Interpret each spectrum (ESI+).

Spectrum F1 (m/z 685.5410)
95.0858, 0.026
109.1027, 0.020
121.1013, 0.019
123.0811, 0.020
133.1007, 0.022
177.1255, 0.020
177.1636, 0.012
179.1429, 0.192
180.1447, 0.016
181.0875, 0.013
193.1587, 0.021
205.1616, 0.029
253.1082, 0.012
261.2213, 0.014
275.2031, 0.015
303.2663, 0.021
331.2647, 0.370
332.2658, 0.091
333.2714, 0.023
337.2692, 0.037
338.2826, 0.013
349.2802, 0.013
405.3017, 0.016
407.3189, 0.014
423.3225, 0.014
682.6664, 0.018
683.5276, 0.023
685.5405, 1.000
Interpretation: Tentative composition C43H73O6+. Retention time: 12.8 min.
Peaks:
- 95.0858 = C7H11+
- 121.1013 = C9H13+
- 123.0811 = C8H11O+
- 133.1007 = C10H13+
- 179.1429 = C12H19O+
- 193.1587 = C13H21O+
- 331.2647 = C22H35O2+
- 405.3017 = C25H41O4+
- 685.5405 = C43H73O6+ (precursor)

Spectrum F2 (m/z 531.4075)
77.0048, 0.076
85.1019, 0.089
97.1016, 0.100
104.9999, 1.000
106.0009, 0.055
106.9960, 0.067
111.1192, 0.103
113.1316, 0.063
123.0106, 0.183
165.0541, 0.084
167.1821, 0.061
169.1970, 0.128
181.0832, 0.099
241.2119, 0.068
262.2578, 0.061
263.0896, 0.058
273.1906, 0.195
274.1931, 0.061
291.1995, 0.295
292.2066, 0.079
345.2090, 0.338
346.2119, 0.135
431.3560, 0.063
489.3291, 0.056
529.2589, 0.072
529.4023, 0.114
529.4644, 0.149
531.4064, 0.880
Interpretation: Tentatively CCCCCCCCCCCCOC(=O)CCSCCC(=O)OCCCCCCC(O)CCCCC or a related isomer (C30H58O5S, [M+H]+). This scan alone may not settle the call. Confidence 0.69. Retention time: 12.6 min.
Possible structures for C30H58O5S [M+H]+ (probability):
- 0.19 Didodecyl 3,3'-sulphinylbispropionate, CCCCCCCCCCCCOC(=O)CC[S+]([O-])CCC(=O)OCCCCCCCCCCCC
- 0.10 CCCCCCCCCCCCOC(=O)CCSCCC(=O)OCCCCCCC(O)CCCCC
- 0.71 other
Peaks:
- 77.0048 = C2H5OS+
- 85.1019 = C6H13+
- 97.1016 = C7H13+
- 104.9999 = C3H5O2S+
- 123.0106 = C3H7O3S+
- 165.0541 = C9H9O3+
- 291.1995 = C15H31O3S+
- 345.2090 = C18H33O4S+ (C12H26O lost)
- 431.3560 = C25H51O3S+ (C5H8O2 lost)
- 531.4064 = C30H59O5S+ (precursor)

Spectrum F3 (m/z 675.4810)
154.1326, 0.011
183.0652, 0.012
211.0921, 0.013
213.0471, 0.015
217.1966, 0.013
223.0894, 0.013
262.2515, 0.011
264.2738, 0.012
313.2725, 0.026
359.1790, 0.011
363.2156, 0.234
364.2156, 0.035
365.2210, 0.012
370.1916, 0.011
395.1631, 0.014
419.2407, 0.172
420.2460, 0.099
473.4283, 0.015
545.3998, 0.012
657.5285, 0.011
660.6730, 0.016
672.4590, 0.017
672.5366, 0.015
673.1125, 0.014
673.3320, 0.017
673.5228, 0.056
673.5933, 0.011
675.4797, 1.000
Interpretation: Tentative composition C38H68NaO8+. This scan alone may not settle the call. Confidence 0.81. Retention time: 12.5 min.
Possible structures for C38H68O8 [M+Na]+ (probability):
- 0.27 CCCCCCCCCCCCCCCC(=O)OCC(O)C1OC(=O)C(OC(=O)CCCCCCCCCCCCCCC)=C1O
- 0.14 CCCCCCCCCCCCCCCC(=O)OCC(OC(=O)CCCCCCCCCCCCCCC)C1OC(=O)C(O)=C1O
- 0.07 CCCCCCCCCCCCCCCC(=O)OC1=C(O)C(=O)OC1C(CO)OC(=O)CCCCCCCCCCCCCCC
- 0.52 other
Peaks:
- 183.0652 = C9H11O4+
- 419.2407 = C22H36NaO6+
- 675.4797 = C38H68NaO8+ (precursor)

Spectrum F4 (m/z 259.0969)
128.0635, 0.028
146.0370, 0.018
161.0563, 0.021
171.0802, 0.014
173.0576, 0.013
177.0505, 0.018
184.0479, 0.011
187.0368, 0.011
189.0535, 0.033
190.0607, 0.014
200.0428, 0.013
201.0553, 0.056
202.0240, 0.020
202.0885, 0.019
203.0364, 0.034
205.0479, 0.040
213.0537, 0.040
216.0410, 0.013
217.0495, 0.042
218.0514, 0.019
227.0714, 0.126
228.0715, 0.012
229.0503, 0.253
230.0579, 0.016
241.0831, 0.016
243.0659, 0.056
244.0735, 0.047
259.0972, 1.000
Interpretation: Ion C15H15O4+, likely [M+H]+ of C15H14O4; structure open. Confidence 0.88. Retention time: 12.6 min.
Possible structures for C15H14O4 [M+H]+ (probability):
- 0.24 Xanthoxyletin, COc1c2c(cc3oc(=O)ccc13)OC(C)(C)C=C2
- 0.07 5-Methoxyseselin, COc1cc2c(c3oc(=O)ccc13)C=CC(C)(C)O2
- 0.69 other
Peaks:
- 171.0802 = C12H11O+ (C3H4O3 lost)
- 201.0553 = C12H9O3+ (C3H6O lost)
- 217.0495 = C12H9O4+ (C3H6 lost)
- 227.0714 = C14H11O3+ (CH4O lost)
- 229.0503 = C13H9O4+ (C2H6 lost)
- 243.0659 = C14H11O4+ (CH4 lost)
- 244.0735 = C14H12O4+•
- 259.0972 = C15H15O4+ (precursor)

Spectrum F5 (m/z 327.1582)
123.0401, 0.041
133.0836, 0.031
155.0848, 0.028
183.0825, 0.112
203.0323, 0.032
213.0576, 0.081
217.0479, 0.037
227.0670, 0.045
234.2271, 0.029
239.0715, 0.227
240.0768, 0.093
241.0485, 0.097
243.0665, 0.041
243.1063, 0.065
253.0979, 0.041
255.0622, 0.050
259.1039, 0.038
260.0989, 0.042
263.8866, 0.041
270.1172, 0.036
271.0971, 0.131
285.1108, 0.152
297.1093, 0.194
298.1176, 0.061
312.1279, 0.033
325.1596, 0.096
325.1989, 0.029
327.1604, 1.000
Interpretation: Composition C20H23O4+; not identified further. This scan alone may not settle the call. Retention time: 12.6 min.

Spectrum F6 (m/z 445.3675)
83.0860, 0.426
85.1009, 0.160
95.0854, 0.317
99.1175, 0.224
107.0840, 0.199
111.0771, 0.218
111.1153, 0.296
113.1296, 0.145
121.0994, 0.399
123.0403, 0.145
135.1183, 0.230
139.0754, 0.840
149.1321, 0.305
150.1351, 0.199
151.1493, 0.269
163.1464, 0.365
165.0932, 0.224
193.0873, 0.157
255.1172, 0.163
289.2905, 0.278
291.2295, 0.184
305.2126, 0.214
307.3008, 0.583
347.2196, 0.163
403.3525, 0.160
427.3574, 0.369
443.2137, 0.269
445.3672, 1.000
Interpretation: Tentative composition C29H49O3+. Retention time: 12.7 min.

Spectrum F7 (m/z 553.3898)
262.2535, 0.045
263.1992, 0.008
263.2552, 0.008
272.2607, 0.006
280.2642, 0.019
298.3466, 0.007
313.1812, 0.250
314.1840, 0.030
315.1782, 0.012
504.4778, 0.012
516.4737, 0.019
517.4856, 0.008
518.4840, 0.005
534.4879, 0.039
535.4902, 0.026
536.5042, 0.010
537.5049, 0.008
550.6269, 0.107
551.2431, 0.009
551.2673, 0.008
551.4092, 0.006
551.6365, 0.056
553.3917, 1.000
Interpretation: Composition C30H58NaO5S+; not identified further. This ion alone may not settle the call. Retention time: 12.6 min.

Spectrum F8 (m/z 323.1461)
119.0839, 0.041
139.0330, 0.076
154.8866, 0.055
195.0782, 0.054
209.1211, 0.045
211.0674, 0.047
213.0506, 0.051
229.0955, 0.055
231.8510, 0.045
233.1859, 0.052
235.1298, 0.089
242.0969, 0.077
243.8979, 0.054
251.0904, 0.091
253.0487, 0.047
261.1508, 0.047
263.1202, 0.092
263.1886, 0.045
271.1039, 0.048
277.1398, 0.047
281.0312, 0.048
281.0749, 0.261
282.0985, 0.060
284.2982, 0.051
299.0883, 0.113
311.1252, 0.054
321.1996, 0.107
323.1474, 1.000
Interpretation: Precursor loses CH2O2 to 277.1398. Retention time: 12.7 min.

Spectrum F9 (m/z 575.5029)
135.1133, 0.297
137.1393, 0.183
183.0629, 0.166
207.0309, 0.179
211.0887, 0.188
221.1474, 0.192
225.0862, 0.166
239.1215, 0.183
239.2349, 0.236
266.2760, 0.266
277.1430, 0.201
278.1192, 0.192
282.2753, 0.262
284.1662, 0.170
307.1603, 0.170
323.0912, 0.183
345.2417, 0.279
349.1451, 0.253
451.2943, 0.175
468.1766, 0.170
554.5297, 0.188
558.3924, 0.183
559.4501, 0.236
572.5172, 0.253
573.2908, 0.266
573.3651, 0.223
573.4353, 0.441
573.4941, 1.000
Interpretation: Tentative composition C37H67O4+. This scan alone may not settle the call. Retention time: 12.5 min.

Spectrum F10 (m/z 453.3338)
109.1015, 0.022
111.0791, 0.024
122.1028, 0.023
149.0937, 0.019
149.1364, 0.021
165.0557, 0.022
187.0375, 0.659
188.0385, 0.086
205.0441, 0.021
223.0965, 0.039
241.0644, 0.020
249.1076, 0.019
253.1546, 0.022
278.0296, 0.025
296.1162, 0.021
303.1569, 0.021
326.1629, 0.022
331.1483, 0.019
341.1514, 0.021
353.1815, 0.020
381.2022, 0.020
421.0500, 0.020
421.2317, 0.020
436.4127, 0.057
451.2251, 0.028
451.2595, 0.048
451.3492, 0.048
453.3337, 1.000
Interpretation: Candidate ion formulas, none certain: C23H50O6P+ 0.13. Retention time: 12.6 min.

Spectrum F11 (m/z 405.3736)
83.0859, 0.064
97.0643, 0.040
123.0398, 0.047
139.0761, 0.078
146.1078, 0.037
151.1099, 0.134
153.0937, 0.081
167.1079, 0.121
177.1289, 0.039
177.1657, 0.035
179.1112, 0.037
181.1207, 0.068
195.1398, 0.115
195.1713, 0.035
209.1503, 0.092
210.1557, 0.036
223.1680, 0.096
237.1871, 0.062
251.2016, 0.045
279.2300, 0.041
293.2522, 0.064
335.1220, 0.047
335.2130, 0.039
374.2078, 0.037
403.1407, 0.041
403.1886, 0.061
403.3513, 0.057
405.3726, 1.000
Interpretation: Tentative composition C27H49O2+. This scan alone may not settle the call. Retention time: 12.5 min.

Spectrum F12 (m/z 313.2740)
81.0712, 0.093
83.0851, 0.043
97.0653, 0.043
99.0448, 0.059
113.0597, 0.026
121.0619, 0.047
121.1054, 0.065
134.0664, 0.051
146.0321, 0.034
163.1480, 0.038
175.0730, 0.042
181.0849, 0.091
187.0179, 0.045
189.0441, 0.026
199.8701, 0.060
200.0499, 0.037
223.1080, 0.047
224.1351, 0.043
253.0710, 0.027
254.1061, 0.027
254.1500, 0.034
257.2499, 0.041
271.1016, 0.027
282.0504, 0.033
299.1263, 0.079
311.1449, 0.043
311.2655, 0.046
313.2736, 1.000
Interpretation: Tentative composition C19H37O3+. Retention time: 12.5 min.

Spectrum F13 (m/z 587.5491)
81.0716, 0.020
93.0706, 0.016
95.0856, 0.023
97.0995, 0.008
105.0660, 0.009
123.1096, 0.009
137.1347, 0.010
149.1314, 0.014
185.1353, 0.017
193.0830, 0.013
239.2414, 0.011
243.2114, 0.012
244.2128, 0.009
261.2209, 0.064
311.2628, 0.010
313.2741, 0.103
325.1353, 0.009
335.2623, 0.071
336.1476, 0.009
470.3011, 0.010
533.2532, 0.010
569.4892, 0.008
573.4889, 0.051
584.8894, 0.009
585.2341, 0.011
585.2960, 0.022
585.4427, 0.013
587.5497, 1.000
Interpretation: Tentative composition C36H72N2NaO2+. This ion alone may not settle the call. Retention time: 12.8 min.

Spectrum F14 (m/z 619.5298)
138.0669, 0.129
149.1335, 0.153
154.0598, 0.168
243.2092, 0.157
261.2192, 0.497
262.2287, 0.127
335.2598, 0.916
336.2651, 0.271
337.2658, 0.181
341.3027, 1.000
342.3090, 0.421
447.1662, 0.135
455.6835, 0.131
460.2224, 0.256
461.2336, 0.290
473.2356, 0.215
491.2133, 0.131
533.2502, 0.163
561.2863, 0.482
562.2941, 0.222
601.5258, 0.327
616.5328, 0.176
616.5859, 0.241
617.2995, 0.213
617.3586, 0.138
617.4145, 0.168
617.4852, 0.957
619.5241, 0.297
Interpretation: Tentative composition C39H71O5+. Much of the strong signal is not assigned to this ion. Retention time: 12.7 min.

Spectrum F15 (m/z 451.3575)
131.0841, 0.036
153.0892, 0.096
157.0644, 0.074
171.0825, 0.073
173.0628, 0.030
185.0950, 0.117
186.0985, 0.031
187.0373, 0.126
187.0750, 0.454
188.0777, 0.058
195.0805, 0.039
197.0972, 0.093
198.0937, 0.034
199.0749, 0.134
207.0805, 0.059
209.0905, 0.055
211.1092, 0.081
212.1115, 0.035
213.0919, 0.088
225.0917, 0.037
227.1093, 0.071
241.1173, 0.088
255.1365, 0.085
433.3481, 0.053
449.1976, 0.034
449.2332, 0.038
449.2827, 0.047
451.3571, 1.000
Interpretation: Ion C31H47O2+, likely [M+H]+ of C31H46O2; structure open. This scan alone may not settle the call. Confidence 0.71. Retention time: 12.4 min.
Possible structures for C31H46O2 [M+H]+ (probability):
- 0.17 Phylloquinone, CC(=CCC1=C(C)C(=O)c2ccccc2C1=O)CCCC(C)CCCC(C)CCCC(C)C
- 0.11 Cc1c2c(c3ccccc3c1O)OC(C)(CCCC(C)CCCC(C)CCCC(C)C)C=C2
- 0.07 CC(=CCCC1=CC(=O)c2ccccc2C1=O)CCCC(C)CCCC(C)CCCC(C)C
- 0.06 CC(C=Cc1c(C)c(O)c2ccccc2c1O)=CCCC(C)CCCC(C)CCCC(C)C
- 0.03 CC(=CCC1=C(C)C(=O)c2ccccc2C1=O)CCCCC(C)CCCC(C)CCC(C)C
- 0.56 other
Peaks:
- 157.0644 = C11H9O+
- 187.0750 = C12H11O2+
- 195.0805 = C14H11O+
- 197.0972 = C14H13O+
- 199.0749 = C13H11O2+
- 207.0805 = C15H11O+
- 213.0919 = C14H13O2+
- 225.0917 = C15H13O2+
- 433.3481 = C31H45O+ (H2O lost)
- 451.3571 = C31H47O2+ (precursor)

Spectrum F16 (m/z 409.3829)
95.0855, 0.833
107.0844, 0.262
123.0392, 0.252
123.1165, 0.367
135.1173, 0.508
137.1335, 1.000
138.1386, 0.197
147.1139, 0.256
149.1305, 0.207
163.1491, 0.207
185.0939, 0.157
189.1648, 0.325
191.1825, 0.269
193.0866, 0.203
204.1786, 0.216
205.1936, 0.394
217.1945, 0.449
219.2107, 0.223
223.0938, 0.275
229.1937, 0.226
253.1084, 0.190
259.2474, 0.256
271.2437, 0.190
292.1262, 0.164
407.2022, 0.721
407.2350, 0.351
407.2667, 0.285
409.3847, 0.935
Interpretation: Tentative composition C30H49+. Retention time: 12.8 min.

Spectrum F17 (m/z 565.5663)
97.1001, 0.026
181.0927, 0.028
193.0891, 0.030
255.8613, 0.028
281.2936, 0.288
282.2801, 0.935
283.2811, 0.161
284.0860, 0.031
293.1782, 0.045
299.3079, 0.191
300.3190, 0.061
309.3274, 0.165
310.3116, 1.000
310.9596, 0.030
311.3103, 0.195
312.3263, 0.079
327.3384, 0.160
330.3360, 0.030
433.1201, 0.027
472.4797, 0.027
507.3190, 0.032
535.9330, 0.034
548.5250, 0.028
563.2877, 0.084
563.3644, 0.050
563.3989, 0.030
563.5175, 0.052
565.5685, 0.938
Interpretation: Likely N-[2-(hexadecanoylamino)ethyl]octadecanamide, CCCCCCCCCCCCCCCCCC(=O)NCCNC(=O)CCCCCCCCCCCCCCC or a close isomer (C36H72N2O2, [M+H]+). Class: Fatty Acyls. This scan alone may not settle the call. Confidence 0.74. Retention time: 12.7 min.
Possible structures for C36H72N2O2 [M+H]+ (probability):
- 0.74 N-[2-(hexadecanoylamino)ethyl]octadecanamide, CCCCCCCCCCCCCCCCCC(=O)NCCNC(=O)CCCCCCCCCCCCCCC
- 0.26 other
Peaks:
- 282.2801 = C18H36NO+
- 309.3274 = C20H41N2+
- 310.3116 = C20H40NO+
- 312.3263 = C20H42NO+
- 327.3384 = C20H43N2O+
- 565.5685 = C36H73N2O2+ (precursor)

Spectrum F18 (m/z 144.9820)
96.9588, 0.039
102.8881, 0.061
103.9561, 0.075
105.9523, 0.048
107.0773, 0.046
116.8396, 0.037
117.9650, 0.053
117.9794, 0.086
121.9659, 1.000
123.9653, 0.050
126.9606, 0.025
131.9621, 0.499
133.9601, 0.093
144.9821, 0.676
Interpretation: Likely inorganic or metal-containing ion. Confidence 0.80. Retention time: 12.7 min.

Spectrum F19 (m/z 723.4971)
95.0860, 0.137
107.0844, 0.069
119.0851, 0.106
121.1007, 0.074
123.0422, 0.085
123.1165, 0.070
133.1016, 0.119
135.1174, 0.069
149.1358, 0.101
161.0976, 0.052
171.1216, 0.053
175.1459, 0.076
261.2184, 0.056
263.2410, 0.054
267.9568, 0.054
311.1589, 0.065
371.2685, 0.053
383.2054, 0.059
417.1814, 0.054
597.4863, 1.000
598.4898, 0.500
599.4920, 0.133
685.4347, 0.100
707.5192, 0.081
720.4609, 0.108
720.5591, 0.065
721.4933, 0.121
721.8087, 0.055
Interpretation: Ion C41H72O8P+, likely [M+H]+ of C41H71O8P; structure open. Retention time: 12.7 min.

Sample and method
Source: Citrus sinensis
MS platform: maXis 4G
Preparation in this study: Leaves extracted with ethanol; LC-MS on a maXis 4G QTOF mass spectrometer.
Extract: ethanol
Material: leaf
Method: maXis 4G LC-MS
Study: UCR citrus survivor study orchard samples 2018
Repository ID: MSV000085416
